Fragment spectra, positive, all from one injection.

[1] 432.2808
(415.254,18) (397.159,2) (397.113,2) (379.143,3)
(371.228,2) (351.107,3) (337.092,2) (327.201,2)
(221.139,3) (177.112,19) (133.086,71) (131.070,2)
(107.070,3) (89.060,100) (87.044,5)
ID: [M+NH4]+ of C18H38O10, probably Nonaethylene glycol, OCCOCCOCCOCCOCCOCCOCCOCCOCCO. Class: Organooxygen compounds. Estimated probability 0.87. It comes off at 3.9 min.
Structure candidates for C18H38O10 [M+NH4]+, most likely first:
Nonaethylene glycol, OCCOCCOCCOCCOCCOCCOCCOCCOCCO 87%
not listed 13%
Annotated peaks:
m/z 87.044 C4H7O2+
m/z 89.060 C4H9O2+ from *CCOCCO
m/z 133.086 C6H13O3+ from *CCOCCOCCO
m/z 177.112 C8H17O4+ from *CCOCCOCCOCCO
m/z 415.254 C18H39O10+ (NH3 lost)

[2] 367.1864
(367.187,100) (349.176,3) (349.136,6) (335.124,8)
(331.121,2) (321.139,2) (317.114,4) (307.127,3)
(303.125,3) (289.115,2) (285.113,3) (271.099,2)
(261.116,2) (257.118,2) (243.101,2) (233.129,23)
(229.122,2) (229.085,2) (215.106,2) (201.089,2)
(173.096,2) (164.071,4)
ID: Ion formula probably C18H27N2O6+. This scan alone may not settle the call. Estimated probability 0.79. It comes off at 3.9 min.
Annotated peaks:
m/z 164.071 C9H10NO2+
m/z 173.096 C12H13O+
m/z 215.106 C14H15O2+
m/z 233.129 C13H17N2O2+
m/z 243.101 C15H15O3+
m/z 257.118 C16H17O3+
m/z 285.113 C17H17O4+ (CH10N2O2 lost)
m/z 349.176 C18H25N2O5+ (H2O lost)
m/z 367.187 C18H27N2O6+ (precursor)

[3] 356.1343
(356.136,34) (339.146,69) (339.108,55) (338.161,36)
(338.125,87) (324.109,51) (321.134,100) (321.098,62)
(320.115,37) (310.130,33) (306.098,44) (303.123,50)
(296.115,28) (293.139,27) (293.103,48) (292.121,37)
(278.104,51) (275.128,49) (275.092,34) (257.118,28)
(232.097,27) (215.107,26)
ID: Ion formula C16H22NO8+; adduct and structure open. Estimated probability 0.94. It comes off at 4.0 min.
Annotated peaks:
m/z 215.107 C14H15O2+
m/z 232.097 C13H14NO3+
m/z 275.092 C15H15O5+ (CH7NO3 lost)
m/z 278.104 C14H16NO5+ (C2H6O3 lost)
m/z 293.103 C15H17O6+ (CH5NO2 lost)
m/z 306.098 C15H16NO6+ (CH6O2 lost)
m/z 310.130 C15H20NO6+ (CH2O2 lost)
m/z 321.098 C16H17O7+ (H2O + NH3 lost)
m/z 324.109 C15H18NO7+ (CH4O lost)
m/z 339.108 C16H19O8+ (NH3 lost)
m/z 356.136 C16H22NO8+ (precursor)

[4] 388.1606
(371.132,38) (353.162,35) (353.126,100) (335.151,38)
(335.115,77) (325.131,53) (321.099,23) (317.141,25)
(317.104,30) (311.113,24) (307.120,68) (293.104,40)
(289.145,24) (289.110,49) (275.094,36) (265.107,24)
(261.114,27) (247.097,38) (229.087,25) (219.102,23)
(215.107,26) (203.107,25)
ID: Ion formula C17H26NO9+; adduct and structure open. This scan alone may not settle the call. It comes off at 4.0 min.

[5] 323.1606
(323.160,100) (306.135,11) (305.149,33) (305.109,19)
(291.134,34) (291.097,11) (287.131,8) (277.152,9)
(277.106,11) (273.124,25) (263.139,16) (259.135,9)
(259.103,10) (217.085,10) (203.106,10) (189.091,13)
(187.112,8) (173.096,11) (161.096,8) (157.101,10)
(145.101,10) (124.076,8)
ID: Ion formula probably C16H23N2O5+. Estimated probability 0.81. It comes off at 4.0 min.
Annotated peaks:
m/z 124.076 C7H10NO+
m/z 145.101 C11H13+
m/z 157.101 C12H13+
m/z 161.096 C11H13O+
m/z 173.096 C12H13O+
m/z 187.112 C13H15O+
m/z 189.091 C12H13O2+
m/z 263.139 C14H19N2O3+ (C2H4O2 lost)
m/z 273.124 C15H17N2O3+ (CH6O2 lost)
m/z 291.134 C15H19N2O4+ (CH4O lost)
m/z 323.160 C16H23N2O5+ (precursor)

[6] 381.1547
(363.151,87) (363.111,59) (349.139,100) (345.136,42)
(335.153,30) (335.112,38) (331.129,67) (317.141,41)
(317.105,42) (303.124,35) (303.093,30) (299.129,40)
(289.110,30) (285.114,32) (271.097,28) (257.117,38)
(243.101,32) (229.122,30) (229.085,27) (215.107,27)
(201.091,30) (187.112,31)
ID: Ion formula C19H25O8+; adduct and structure open. This scan alone may not settle the call. It comes off at 4.0 min.

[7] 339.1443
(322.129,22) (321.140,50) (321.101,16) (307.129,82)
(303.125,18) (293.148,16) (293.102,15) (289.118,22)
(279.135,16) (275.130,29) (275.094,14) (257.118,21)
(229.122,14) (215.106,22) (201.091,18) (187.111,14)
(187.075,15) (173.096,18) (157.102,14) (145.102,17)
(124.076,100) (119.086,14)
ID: Neutral losses: C2H6O to 293.102. By mass alone: 157.102 C12H13+, 145.102 C11H13+, 124.076 C7H10NO+, 119.086 C9H11+. It comes off at 4.0 min.

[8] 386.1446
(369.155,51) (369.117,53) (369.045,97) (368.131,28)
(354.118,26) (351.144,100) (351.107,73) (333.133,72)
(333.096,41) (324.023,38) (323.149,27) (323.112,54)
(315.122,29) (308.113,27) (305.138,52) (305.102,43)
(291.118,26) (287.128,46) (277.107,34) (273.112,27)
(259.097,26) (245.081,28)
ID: Ion formula C17H24NO9+; adduct and structure open. It comes off at 4.0 min.

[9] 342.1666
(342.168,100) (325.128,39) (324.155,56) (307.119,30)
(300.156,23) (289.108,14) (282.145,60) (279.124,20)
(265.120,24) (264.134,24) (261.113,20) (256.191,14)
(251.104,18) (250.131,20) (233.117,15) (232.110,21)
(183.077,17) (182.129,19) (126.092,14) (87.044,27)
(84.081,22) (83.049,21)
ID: Ion formula probably C15H24N3O6+. Estimated probability 0.71. It comes off at 4.1 min.
Annotated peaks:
m/z 83.049 C5H7O+
m/z 84.081 C5H10N+
m/z 87.044 C4H7O2+
m/z 126.092 C7H12NO+
m/z 182.129 C9H16N3O+
m/z 183.077 C8H11N2O3+
m/z 232.110 C14H16O3+•
m/z 233.117 C14H17O3+
m/z 250.131 C13H18N2O3+•
m/z 251.104 C12H15N2O4+ (C3H9NO2 lost)
m/z 282.145 C13H20N3O4+ (C2H4O2 lost)
m/z 300.156 C13H22N3O5+ (C2H2O lost)
m/z 324.155 C15H22N3O5+ (H2O lost)
m/z 342.168 C15H24N3O6+ (precursor)

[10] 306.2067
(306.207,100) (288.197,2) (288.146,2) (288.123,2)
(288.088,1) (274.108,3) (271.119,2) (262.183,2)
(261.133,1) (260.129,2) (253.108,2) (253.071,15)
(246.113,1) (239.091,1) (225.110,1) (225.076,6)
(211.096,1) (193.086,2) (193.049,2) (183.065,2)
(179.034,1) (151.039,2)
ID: Ion formula C18H28NO3+; adduct and structure open. This scan alone may not settle the call. It comes off at 4.1 min.

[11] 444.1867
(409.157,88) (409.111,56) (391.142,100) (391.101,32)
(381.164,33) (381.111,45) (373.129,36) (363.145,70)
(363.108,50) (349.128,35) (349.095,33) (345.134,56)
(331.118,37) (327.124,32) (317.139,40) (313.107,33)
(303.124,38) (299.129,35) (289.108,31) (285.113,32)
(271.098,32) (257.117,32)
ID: No annotation. It comes off at 4.1 min.

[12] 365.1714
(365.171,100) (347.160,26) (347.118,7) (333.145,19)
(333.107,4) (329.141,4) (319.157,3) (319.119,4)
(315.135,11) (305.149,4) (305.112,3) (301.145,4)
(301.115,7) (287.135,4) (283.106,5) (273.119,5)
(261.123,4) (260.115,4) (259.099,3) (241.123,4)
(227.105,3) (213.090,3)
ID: C18H25N2O6+; most likely C18H24N2O6 as [M+H]+. No structure assigned. Estimated probability 0.83. It comes off at 4.2 min.
Annotated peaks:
m/z 241.123 C16H17O2+
m/z 260.115 C14H16N2O3+•
m/z 261.123 C14H17N2O3+
m/z 283.106 C13H17NO6+•
m/z 315.135 C17H19N2O4+ (CH6O2 lost)
m/z 319.119 C17H19O6+ (CH6N2 lost)
m/z 333.145 C17H21N2O5+ (CH4O lost)
m/z 347.160 C18H23N2O5+ (H2O lost)
m/z 365.171 C18H25N2O6+ (precursor)

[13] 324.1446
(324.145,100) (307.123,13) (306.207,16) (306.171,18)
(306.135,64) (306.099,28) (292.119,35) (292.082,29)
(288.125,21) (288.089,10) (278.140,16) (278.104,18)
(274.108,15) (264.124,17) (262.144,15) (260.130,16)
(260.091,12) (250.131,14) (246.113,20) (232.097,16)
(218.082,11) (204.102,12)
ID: C16H22NO6+; most likely C16H21NO6 as [M+H]+. No structure assigned. Estimated probability 0.80. It comes off at 4.2 min.
Annotated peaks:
m/z 204.102 C12H14NO2+
m/z 218.082 C12H12NO3+
m/z 232.097 C13H14NO3+ (C3H8O3 lost)
m/z 246.113 C14H16NO3+ (C2H6O3 lost)
m/z 262.144 C15H20NO3+ (CH2O3 lost)
m/z 264.124 C14H18NO4+ (C2H4O2 lost)
m/z 274.108 C15H16NO4+ (CH6O2 lost)
m/z 292.119 C15H18NO5+ (CH4O lost)
m/z 306.135 C16H20NO5+ (H2O lost)
m/z 324.145 C16H22NO6+ (precursor)

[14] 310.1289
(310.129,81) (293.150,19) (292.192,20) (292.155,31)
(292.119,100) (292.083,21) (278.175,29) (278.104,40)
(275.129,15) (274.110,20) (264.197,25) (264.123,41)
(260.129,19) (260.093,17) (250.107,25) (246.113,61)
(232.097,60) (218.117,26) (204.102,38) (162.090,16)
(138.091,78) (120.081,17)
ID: Ion formula C15H20NO6+; adduct and structure open. Estimated probability 1.00. It comes off at 4.2 min.
Annotated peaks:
m/z 120.081 C8H10N+
m/z 138.091 C8H12NO+
m/z 204.102 C12H14NO2+
m/z 218.117 C13H16NO2+ (C2H4O4 lost)
m/z 232.097 C13H14NO3+ (C2H6O3 lost)
m/z 246.113 C14H16NO3+ (CH2O2 + H2O lost)
m/z 250.107 C13H16NO4+ (C2H4O2 lost)
m/z 264.123 C14H18NO4+ (CH2O2 lost)
m/z 278.104 C14H16NO5+ (CH4O lost)
m/z 310.129 C15H20NO6+ (precursor)

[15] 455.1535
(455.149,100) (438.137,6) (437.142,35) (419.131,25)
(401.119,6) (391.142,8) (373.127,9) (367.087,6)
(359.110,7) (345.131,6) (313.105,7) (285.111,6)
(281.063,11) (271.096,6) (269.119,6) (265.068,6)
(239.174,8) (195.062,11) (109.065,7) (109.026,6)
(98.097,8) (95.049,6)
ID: Neutral losses: H2O to 437.142. By mass alone: 109.065 C7H9O+, 98.097 C6H12N+, 95.049 C6H7O+. It comes off at 4.2 min.

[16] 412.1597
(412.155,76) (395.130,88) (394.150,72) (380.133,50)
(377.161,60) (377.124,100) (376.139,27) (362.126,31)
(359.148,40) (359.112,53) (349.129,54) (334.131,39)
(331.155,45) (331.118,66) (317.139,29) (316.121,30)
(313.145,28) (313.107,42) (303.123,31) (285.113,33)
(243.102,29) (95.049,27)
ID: Neutral losses: H2O to 394.150, CH4O to 380.133, 2 H2O to 376.139. By mass alone: 95.049 C6H7O+. It comes off at 4.2 min.

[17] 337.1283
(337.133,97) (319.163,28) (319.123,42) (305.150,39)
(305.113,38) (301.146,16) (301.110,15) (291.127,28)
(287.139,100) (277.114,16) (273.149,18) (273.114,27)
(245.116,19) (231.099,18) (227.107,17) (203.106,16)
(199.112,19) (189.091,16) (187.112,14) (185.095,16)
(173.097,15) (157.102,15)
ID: By mass alone: 157.102 C12H13+. It comes off at 4.2 min.

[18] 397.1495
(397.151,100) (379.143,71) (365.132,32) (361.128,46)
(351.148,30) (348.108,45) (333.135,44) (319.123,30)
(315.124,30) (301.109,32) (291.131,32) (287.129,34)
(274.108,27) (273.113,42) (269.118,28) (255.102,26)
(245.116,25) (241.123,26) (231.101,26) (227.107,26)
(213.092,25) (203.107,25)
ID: C19H25O9+; most likely C19H24O9 as [M+H]+. No structure assigned. Estimated probability 0.96. It comes off at 4.3 min.
Annotated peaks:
m/z 203.107 C13H15O2+
m/z 213.092 C14H13O2+
m/z 227.107 C15H15O2+
m/z 241.123 C16H17O2+
m/z 255.102 C16H15O3+
m/z 269.118 C17H17O3+
m/z 273.113 C16H17O4+
m/z 287.129 C17H19O4+
m/z 315.124 C18H19O5+ (CH6O4 lost)
m/z 361.128 C19H21O7+ (2 H2O lost)
m/z 397.151 C19H25O9+ (precursor)

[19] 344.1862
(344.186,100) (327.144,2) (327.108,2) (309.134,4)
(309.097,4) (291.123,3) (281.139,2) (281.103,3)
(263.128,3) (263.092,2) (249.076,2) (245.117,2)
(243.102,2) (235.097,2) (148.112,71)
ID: Ion formula probably C20H26NO4+. Estimated probability 0.85. It comes off at 4.3 min.
Annotated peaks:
m/z 148.112 C10H14N+
m/z 344.186 C20H26NO4+ (precursor)

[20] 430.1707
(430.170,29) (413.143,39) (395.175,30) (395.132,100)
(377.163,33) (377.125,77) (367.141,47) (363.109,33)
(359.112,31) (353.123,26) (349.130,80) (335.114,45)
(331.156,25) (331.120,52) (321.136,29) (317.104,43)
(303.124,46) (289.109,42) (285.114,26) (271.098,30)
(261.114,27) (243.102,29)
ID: C19H28NO10+; most likely C19H24O10 as [M+NH4]+. No structure assigned. It comes off at 4.3 min.

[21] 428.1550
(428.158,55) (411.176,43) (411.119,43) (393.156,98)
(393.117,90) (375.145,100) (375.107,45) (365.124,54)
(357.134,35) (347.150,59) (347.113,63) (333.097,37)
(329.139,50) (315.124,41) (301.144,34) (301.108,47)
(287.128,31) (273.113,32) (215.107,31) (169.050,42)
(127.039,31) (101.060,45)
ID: C19H26NO10+; most likely C19H22O10 as [M+NH4]+. No structure assigned. Estimated probability 0.94. It comes off at 4.3 min.
Annotated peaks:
m/z 101.060 C5H9O2+
m/z 127.039 C6H7O3+
m/z 169.050 C8H9O4+
m/z 215.107 C14H15O2+
m/z 273.113 C16H17O4+
m/z 287.128 C17H19O4+
m/z 301.108 C17H17O5+
m/z 301.144 C18H21O4+
m/z 315.124 C18H19O5+
m/z 333.097 C17H17O7+ (C2H9NO3 lost)
m/z 347.113 C18H19O7+ (CH7NO3 lost)
m/z 365.124 C18H21O8+ (CH5NO2 lost)
m/z 393.117 C19H21O9+ (H2O + NH3 lost)
m/z 428.158 C19H26NO10+ (precursor)

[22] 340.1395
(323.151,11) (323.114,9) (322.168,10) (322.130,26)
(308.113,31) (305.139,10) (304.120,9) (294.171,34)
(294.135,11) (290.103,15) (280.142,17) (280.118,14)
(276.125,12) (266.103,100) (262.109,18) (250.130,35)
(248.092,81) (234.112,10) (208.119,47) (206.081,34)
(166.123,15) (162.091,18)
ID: C16H22NO7+; most likely C16H21NO7 as [M+H]+. No structure assigned. Estimated probability 0.71. It comes off at 4.3 min.
Annotated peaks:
m/z 162.091 C10H12NO+
m/z 166.123 C10H16NO+
m/z 206.081 C11H12NO3+
m/z 208.119 C8H18NO5+
m/z 234.112 C13H16NO3+
m/z 248.092 C13H14NO4+ (C3H8O3 lost)
m/z 262.109 C14H16NO4+ (C2H6O3 lost)
m/z 266.103 C13H16NO5+ (C3H6O2 lost)
m/z 280.118 C14H18NO5+ (C2H4O2 lost)
m/z 290.103 C15H16NO5+ (CH6O2 lost)
m/z 308.113 C15H18NO6+ (CH4O lost)
m/z 322.130 C16H20NO6+ (H2O lost)
m/z 323.114 C16H19O7+ (NH3 lost)

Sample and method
Source given for the study: environmental samples
MS platform: Q Exactive
Extract: solid phase extraction (PPL), methanol
Material: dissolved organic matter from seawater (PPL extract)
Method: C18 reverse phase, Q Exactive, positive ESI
Study: Lab ETNP 2017 and 2018
Tags: DOM, marine metabolomes
